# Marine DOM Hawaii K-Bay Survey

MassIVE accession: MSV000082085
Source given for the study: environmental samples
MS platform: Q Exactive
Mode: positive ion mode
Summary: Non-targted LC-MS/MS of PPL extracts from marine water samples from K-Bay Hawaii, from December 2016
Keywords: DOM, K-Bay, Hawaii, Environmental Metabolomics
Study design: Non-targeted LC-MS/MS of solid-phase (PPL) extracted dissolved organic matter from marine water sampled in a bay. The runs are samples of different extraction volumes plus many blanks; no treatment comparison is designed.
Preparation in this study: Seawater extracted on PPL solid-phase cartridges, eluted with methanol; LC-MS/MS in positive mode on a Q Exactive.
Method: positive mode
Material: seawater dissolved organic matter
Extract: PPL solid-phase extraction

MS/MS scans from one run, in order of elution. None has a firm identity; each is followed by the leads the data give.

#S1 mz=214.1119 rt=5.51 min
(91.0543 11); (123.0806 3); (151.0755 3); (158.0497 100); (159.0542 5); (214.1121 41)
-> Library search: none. No formula scored well. Neutral losses: C4H8 to 158.0497. By mass alone: 91.0543 C7H7+.

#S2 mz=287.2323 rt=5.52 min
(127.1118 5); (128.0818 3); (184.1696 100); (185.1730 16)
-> [M+H]+ of C15H30N2O3, probably carboxymethyl-dimethyl-[3-(octanoylamino)propyl]azanium, CCCCCCCC(=O)NCCC[N+](C)(C)CC(=O)[O-].
Possible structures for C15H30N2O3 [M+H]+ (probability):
- carboxymethyl-dimethyl-[3-(octanoylamino)propyl]azanium, CCCCCCCC(=O)NCCC[N+](C)(C)CC(=O)[O-] (82%)
- other (18%)

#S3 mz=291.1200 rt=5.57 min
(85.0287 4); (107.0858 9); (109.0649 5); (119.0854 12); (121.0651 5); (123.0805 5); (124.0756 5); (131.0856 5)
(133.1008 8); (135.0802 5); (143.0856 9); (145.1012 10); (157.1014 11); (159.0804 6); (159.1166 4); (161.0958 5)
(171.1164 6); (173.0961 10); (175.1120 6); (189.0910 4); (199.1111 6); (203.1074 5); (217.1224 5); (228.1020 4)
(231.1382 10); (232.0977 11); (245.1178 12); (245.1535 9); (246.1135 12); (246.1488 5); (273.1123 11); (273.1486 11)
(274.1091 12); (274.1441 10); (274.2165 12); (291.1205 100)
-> Best ion formula, uncertain: C14H20NaO5+.
